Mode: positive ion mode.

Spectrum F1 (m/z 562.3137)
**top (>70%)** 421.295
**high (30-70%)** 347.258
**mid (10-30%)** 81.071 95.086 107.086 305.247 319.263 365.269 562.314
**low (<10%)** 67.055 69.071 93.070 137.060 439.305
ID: Mass differences fit C2H8NO4P to 421.295. Candidate ion formulas, none certain: C27H49NO9P+, score 0.53. Top candidate: [M+H]+ of C27H48NO9P. If C27H49NO9P+: fragments: 439.305 C25H43O6+, 421.295 C25H41O5+, 365.269 C22H37O4+, 347.258 C22H35O3+, 319.263 C21H35O2+, 305.247 C20H33O2+, 137.060 C8H9O2+, 107.086 C8H11+, 95.086 C7H11+, 93.070 C7H9+, 81.071 C6H9+, 69.071 C5H9+, 67.055 C5H7+. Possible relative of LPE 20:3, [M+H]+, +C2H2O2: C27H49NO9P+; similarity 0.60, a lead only. Collision energy 27.5.

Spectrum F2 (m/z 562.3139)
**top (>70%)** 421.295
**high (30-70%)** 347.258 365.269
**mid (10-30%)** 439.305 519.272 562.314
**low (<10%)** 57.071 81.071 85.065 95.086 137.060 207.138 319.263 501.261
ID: Mass differences fit C2H8NO4P to 421.295. Candidate ion formulas, none certain: C27H49NO9P+, score 0.62. Top candidate: [M+H]+ of C27H48NO9P. If C27H49NO9P+: main product ions: 519.272 C25H44O9P+, 501.261 C25H42O8P+, 439.305 C25H43O6+, 421.295 C25H41O5+, 365.269 C22H37O4+, 347.258 C22H35O3+, 319.263 C21H35O2+, 207.138 C13H19O2+, 137.060 C8H9O2+, 95.086 C7H11+, 85.065 C5H9O+, 81.071 C6H9+, 57.071 C4H9+. Collision energy 27.5.

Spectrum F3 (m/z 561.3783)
**top (>70%)** 543.368 [C33H51O6+ (H2O lost)]
**high (30-70%)** 55.055 [C4H7+] 67.055 [C5H7+] 79.055 [C6H7+] 81.071 [C6H9+] 93.070 [C7H9+] 95.086 [C7H11+] 107.086 [C8H11+] 227.128 [C12H19O4+] 561.381 [C33H53O7+ (precursor)]
**mid (10-30%)** 91.055 [C7H7+] 105.070 [C8H9+] 119.086 [C9H11+] 145.101 [C11H13+]
ID: Ion C33H53O7+, likely [M+H]+ of C33H52O7; structure open. Collision energy 27.5.

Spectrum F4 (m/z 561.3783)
**top (>70%)** 543.368 [C33H51O6+ (H2O lost)]
**high (30-70%)** 55.055 [C4H7+] 67.055 [C5H7+] 79.055 [C6H7+] 81.071 [C6H9+] 93.070 [C7H9+] 95.086 [C7H11+] 107.086 [C8H11+] 561.380 [C33H53O7+ (precursor)]
**mid (10-30%)** 91.055 [C7H7+] 105.070 [C8H9+] 119.086 [C9H11+] 131.086 [C10H11+] 227.127 [C12H19O4+]
ID: Ion C33H53O7+, likely [M+H]+ of C33H52O7; structure open. Collision energy 27.5.

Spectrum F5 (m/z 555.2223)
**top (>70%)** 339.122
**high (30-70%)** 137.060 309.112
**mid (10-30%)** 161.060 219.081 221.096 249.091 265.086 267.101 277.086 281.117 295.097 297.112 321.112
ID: Candidate ion formulas, none certain: C30H35O10+, score 0.80. Top candidate: [M+H]+ of C30H34O10. If C30H35O10+: fragments: 339.122 C20H19O5+, 321.112 C20H17O4+, 309.112 C19H17O4+, 297.112 C18H17O4+, 295.097 C18H15O4+, 281.117 C18H17O3+, 277.086 C18H13O3+, 267.101 C17H15O3+, 265.086 C17H13O3+, 249.091 C17H13O2+, 221.096 C16H13O+, 219.081 C16H11O+, 161.060 C10H9O2+, 137.060 C8H9O2+. Collision energy 27.5.

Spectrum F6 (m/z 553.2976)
**top (>70%)** 553.298 [C27H46NaO10+ (precursor)]
**low (<10%)** 81.070 [C6H9+] 83.011 [C2H4NaO2+] 93.071 [C7H9+] 107.086 [C8H11+] 135.117 [C10H15+] 163.039 [C9H7O3+] 185.042 [C6H10NaO5+] 201.037 [C6H10NaO6+] 203.053 [C6H12NaO6+] 259.079 [C9H16NaO7+] 331.099 [C12H20NaO9+] 415.196 483.220 [C22H36NaO10+ (C5H10 lost)]
ID: Best ion formula, uncertain: C27H46NaO10+. Collision energy 27.5.

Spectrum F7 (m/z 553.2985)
**top (>70%)** 553.298 [C27H46NaO10+ (precursor)]
**low (<10%)** 71.000 81.071 [C6H9+] 95.086 [C7H11+] 147.044 [C9H7O2+] 203.054 [C6H12NaO6+] 259.079 [C9H16NaO7+] 317.197 [C16H29O6+] 335.208 [C16H31O7+] 391.244 394.658
ID: Ion C27H46NaO10+, likely [M+Na]+ of C27H46O10; structure open. Collision energy 27.5.

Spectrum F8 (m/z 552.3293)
**top (>70%)** 184.073 [C5H15NO4P+]
**high (30-70%)** 86.097 [C5H12N+]
**mid (10-30%)** 125.000 [C2H6O4P+]
**low (<10%)** 60.082 [C3H10N+] 104.107 [C5H14NO+]
ID: Tentatively the lipid LPC 18:2;O2 (C26H50NO9P, [M+H]+). Collision energy 27.5.

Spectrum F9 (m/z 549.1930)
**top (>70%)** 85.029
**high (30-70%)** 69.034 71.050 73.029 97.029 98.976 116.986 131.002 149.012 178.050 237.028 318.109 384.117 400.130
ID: By mass alone: 97.029 C5H5O2+, 85.029 C4H5O2+. Collision energy 27.5.

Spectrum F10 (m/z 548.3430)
**top (>70%)** 351.253 [C21H35O4+]
**high (30-70%)** 67.055 [C5H7+] 79.055 [C6H7+] 81.071 [C6H9+] 91.055 [C7H7+] 93.070 [C7H9+] 95.086 [C7H11+] 105.070 [C8H9+] 107.086 [C8H11+] 135.117 [C10H15+]
**mid (10-30%)** 119.086 [C9H11+] 121.101 [C9H13+] 259.205 [C18H27O+] 277.216 [C18H29O2+]
ID: Tentatively the lipid MGMG 18:3;O (C27H46O10, [M+NH4]+). Collision energy 27.5.

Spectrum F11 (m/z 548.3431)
**top (>70%)** 351.253 [C21H35O4+]
**high (30-70%)** 67.055 [C5H7+] 79.055 [C6H7+] 81.071 [C6H9+] 93.070 [C7H9+] 107.086 [C8H11+]
**mid (10-30%)** 91.055 [C7H7+] 95.086 [C7H11+] 105.070 [C8H9+] 109.102 [C8H13+] 119.086 [C9H11+] 135.117 [C10H15+] 259.206 [C18H27O+] 277.216 [C18H29O2+]
ID: Tentatively the lipid MGMG 18:3;O (C27H46O10, [M+NH4]+). Collision energy 27.5.

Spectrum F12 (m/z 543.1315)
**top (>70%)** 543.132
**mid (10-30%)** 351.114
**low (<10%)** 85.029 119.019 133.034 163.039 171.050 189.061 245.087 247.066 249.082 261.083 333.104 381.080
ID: Mass differences fit C6H10O5 to 381.080. By mass alone: 85.029 C4H5O2+. Collision energy 27.5.

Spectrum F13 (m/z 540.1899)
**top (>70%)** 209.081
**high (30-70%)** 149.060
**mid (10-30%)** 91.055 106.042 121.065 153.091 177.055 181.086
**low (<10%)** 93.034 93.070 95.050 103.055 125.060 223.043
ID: By mass alone: 125.060 C7H9O2+, 121.065 C8H9O+, 103.055 C8H7+, 93.070 C7H9+, 93.034 C6H5O+, 91.055 C7H7+. Collision energy 27.5.

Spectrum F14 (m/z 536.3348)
**top (>70%)** 184.073 [C5H15NO4P+]
**mid (10-30%)** 86.097 [C5H12N+] 125.000 [C2H6O4P+]
**low (<10%)** 60.082 [C3H10N+] 518.324 [C26H49NO7P+ (H2O lost)]
ID: Ion C26H51NO8P+, likely [M+H]+ of C26H50NO8P; structure open. Likely class: Glycerophospholipids. Collision energy 27.5.

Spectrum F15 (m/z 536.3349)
**top (>70%)** 184.073 [C5H15NO4P+]
**mid (10-30%)** 86.097 [C5H12N+] 125.000 [C2H6O4P+]
**low (<10%)** 60.082 [C3H10N+] 104.107 [C5H14NO+] 536.335 [C26H51NO8P+ (precursor)]
ID: Ion C26H51NO8P+, likely [M+H]+ of C26H50NO8P; structure open. Likely class: Glycerophospholipids. Collision energy 27.5.

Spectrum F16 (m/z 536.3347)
**top (>70%)** 184.073 [C5H15NO4P+]
**mid (10-30%)** 86.097 [C5H12N+] 125.000 [C2H6O4P+]
**low (<10%)** 60.082 [C3H10N+] 104.107 [C5H14NO+] 536.335 [C26H51NO8P+ (precursor)]
ID: Ion C26H51NO8P+, likely [M+H]+ of C26H50NO8P; structure open. Collision energy 27.5.

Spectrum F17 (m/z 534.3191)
**top (>70%)** 184.073 [C5H15NO4P+]
**mid (10-30%)** 86.097 [C5H12N+] 125.000 [C2H6O4P+]
**low (<10%)** 60.082 [C3H10N+] 516.308 [C26H47NO7P+ (H2O lost)]
ID: Likely the lipid PC 18:2 (C26H48NO8P, [M+H]+). Collision energy 27.5.

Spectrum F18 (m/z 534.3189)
**top (>70%)** 184.073 [C5H15NO4P+]
**mid (10-30%)** 86.097 [C5H12N+] 125.000 [C2H6O4P+]
**low (<10%)** 60.082 [C3H10N+] 534.319 [C26H49NO8P+ (precursor)]
ID: Likely the lipid PC 18:2 (C26H48NO8P, [M+H]+). Collision energy 27.5.

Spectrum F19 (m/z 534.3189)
**top (>70%)** 184.073 [C5H15NO4P+]
**high (30-70%)** 86.097 [C5H12N+]
**mid (10-30%)** 125.000 [C2H6O4P+]
**low (<10%)** 60.082 [C3H10N+] 104.107 [C5H14NO+] 534.319 [C26H49NO8P+ (precursor)]
ID: Likely the lipid PC 18:2 (C26H48NO8P, [M+H]+). Collision energy 27.5.

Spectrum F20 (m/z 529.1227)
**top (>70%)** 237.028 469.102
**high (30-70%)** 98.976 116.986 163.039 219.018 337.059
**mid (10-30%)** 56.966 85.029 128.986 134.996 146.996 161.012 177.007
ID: Mass differences fit C2H4O2 to 469.102. By mass alone: 85.029 C4H5O2+. Collision energy 27.5.

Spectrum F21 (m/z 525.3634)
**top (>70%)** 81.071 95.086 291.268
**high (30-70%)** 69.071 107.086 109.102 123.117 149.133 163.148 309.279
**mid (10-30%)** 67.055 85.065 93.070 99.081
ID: By mass alone: 163.148 C12H19+, 149.133 C11H17+, 123.117 C9H15+, 109.102 C8H13+, 107.086 C8H11+, 99.081 C6H11O+, 95.086 C7H11+, 93.070 C7H9+, 85.065 C5H9O+, 81.071 C6H9+. Collision energy 27.5.

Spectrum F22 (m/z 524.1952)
**top (>70%)** 193.086 [C11H13O3+] 209.081 [C11H13O4+]
**mid (10-30%)** 105.070 [C8H9+] 118.042 [C8H6O+•] 121.065 [C8H9O+] 133.065 [C9H9O+] 149.060 [C9H9O2+] 165.091 [C10H13O2+] 177.055 [C10H9O3+] 181.086 [C10H13O3+]
**low (<10%)** 103.055 [C8H7+] 106.042 150.068 223.042 [C11H11O3S+]
ID: Best ion formula, uncertain: C25H34NO9S+. Collision energy 27.5.

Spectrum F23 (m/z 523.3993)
**top (>70%)** 523.399 [C31H55O6+ (precursor)]
**high (30-70%)** 211.133 [C12H19O3+]
**mid (10-30%)** 57.071 [C4H9+] 67.055 [C5H7+] 71.086 [C5H11+] 81.034 [C5H5O+] 81.071 [C6H9+] 83.086 [C6H11+] 85.029 [C4H5O2+] 85.102 [C6H13+] 91.055 [C7H7+] 95.050 [C6H7O+] 95.086 [C7H11+] 193.122 [C12H17O2+]
ID: Best ion formula, uncertain: C31H55O6+. Collision energy 27.5.

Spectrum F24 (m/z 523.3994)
**top (>70%)** 523.399 [C31H55O6+ (precursor)]
**high (30-70%)** 211.133 [C12H19O3+]
**mid (10-30%)** 57.071 [C4H9+] 67.055 [C5H7+] 71.086 [C5H11+] 81.034 [C5H5O+] 81.071 [C6H9+] 83.086 [C6H11+] 85.029 [C4H5O2+] 91.055 [C7H7+] 95.050 [C6H7O+] 95.086 [C7H11+] 193.122 [C12H17O2+]
**low (<10%)** 79.055 [C6H7+]
ID: Best ion formula, uncertain: C31H55O6+. Collision energy 27.5.

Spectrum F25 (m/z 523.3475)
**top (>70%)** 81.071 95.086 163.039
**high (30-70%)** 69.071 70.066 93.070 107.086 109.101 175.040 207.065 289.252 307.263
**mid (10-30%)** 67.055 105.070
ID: By mass alone: 109.101 C8H13+, 107.086 C8H11+, 105.070 C8H9+, 95.086 C7H11+, 93.070 C7H9+, 81.071 C6H9+, 69.071 C5H9+. Collision energy 27.5.

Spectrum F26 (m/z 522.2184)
**top (>70%)** 181.086 [C10H13O3+]
**high (30-70%)** 85.029 [C4H5O2+]
**mid (10-30%)** 121.065 [C8H9O+] 127.039 [C6H7O3+] 140.047 [C7H8O3+•] 145.049 [C6H9O4+] 149.060 [C9H9O2+] 153.054 [C8H9O3+] 163.060 [C6H11O5+]
**low (<10%)** 69.034 [C4H5O+] 97.029 [C5H5O2+] 103.055 [C8H7+] 131.049 [C9H7O+] 137.060 [C8H9O2+]
ID: [M+NH4]+ of C22H32O13; a weak lead is C=CCc1cc(OC)c(OC2OC(CO)C(O)C(O)C2O)c(OC2OC(CO)C(O)C(O)C2O)c1 or something close to it. Likely class: Organooxygen compounds. Collision energy 27.5.

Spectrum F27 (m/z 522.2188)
**top (>70%)** 85.029 [C4H5O2+] 131.049 [C9H7O+]
**high (30-70%)** 60.045 [C2H6NO+] 71.050 [C4H7O+] 163.075 [C10H11O2+] 196.097 [C10H14NO3+]
**mid (10-30%)** 69.034 [C4H5O+] 103.055 [C8H7+] 129.055 [C6H9O3+] 137.060 [C8H9O2+] 163.039 [C9H7O3+] 179.070 [C10H11O3+] 214.108 [C10H16NO4+] 376.159
ID: Ion C22H36NO13+, likely [M+H]+ of C22H35NO13; structure open. Collision energy 27.5.

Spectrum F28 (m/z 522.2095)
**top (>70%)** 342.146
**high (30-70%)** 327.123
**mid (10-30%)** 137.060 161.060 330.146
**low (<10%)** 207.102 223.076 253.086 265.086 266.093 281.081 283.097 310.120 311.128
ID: Mass differences fit C6H12O6 to 342.146. Candidate ion formulas, none certain: C27H33NNaO8+, score 0.20. Collision energy 27.5.

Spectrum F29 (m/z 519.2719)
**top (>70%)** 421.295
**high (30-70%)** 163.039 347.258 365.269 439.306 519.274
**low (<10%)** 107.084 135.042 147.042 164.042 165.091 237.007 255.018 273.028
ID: Mass differences fit HPO3 to 439.306, H3PO4 to 421.295. Collision energy 27.5.

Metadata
Organism listed for the study: Michelia maudiae
Acquired on: Q Exactive
Project: Reference metabolome of Michelia maudiae, several tissues, redundant spectra removed
